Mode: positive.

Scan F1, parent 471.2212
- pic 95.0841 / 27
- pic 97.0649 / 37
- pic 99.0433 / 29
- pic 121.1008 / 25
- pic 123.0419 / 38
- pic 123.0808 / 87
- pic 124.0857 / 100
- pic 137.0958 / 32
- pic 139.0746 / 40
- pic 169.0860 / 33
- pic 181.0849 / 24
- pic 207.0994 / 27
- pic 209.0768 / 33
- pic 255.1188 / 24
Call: Not annotated. It comes off at 10.6 min.

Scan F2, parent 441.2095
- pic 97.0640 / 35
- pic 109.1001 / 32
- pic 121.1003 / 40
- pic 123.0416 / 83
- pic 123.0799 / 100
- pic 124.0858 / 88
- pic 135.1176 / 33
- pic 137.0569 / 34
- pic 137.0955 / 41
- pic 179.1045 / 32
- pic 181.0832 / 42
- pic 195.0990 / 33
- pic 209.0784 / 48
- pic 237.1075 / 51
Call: C20H34NaO9+; most likely C20H34O9 as [M+Na]+. No structure assigned. A better scan would help confirm this. Confidence 0.76. It comes off at 10.7 min.
Fragment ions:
- 135.1176 C10H15+
- 179.1045 C9H16NaO2+

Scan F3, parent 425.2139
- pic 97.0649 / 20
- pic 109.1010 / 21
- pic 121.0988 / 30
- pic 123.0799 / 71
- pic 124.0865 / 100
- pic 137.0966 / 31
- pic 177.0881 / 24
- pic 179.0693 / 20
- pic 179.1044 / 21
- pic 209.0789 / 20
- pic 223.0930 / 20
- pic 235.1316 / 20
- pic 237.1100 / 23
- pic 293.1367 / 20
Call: Best ion formula, uncertain: C20H34NaO8+. This spectrum alone may not be enough to confirm it. Confidence 0.68. It comes off at 10.7 min.
Fragment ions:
- 97.0649 C6H9O+
- 109.1010 C8H13+
- 179.1044 C9H16NaO2+
- 293.1367 C14H22NaO5+ (loss of C6H12O3)

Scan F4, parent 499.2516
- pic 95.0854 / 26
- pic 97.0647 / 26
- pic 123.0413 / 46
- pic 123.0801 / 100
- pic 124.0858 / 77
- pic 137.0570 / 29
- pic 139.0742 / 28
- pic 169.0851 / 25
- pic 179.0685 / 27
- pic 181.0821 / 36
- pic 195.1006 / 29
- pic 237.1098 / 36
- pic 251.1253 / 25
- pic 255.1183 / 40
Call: Best ion formula, uncertain: C23H40NaO10+. Confidence 0.56. It comes off at 10.7 min.
Fragment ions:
- 95.0854 C7H11+
- 97.0647 C6H9O+

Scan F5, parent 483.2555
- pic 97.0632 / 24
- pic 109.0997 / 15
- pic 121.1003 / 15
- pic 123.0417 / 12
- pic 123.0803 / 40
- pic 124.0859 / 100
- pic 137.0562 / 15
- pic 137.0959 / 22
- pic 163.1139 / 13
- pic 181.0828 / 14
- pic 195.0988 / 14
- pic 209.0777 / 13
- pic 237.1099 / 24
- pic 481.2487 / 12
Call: Formula candidates: C23H40NaO9+ 0.12. It comes off at 10.8 min.

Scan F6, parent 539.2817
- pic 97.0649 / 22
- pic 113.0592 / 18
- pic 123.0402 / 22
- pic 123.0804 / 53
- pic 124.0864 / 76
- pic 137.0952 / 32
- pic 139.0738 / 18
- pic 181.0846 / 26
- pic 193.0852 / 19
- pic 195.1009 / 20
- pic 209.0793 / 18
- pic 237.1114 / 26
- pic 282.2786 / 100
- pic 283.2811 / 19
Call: Best ion formula, uncertain: C26H44NaO10+. This spectrum alone may not be enough to confirm it. Confidence 0.53. It comes off at 10.8 min.
Fragment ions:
- 97.0649 C6H9O+
- 113.0592 C6H9O2+

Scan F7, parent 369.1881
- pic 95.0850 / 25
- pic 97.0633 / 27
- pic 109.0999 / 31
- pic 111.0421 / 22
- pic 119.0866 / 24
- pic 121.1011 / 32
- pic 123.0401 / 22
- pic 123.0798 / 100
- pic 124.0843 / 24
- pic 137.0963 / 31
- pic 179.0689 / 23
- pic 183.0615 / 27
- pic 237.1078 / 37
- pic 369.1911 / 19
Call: Best ion formula, uncertain: C17H30NaO7+. A better scan would help confirm this. Confidence 0.65. It comes off at 10.9 min.
Fragment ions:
- 95.0850 C7H11+
- 111.0421 C4H8NaO2+
- 119.0866 C9H11+
- 369.1911 C17H30NaO7+ (precursor)

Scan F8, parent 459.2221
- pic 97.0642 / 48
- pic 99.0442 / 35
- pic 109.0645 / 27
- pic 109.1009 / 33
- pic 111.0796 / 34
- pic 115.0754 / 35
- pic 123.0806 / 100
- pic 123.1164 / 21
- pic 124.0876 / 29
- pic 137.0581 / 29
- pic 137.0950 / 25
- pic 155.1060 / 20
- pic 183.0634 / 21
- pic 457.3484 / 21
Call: Formula candidates: C22H35O10+ 0.33. It comes off at 11.2 min.

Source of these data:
MS platform: maXis
Sample: method: C18 RP-UHPLC, positive ESI, Bruker maXis Impact HD; run type: blank
Data set: feeding study
Keywords: human, fecal, swab wash test
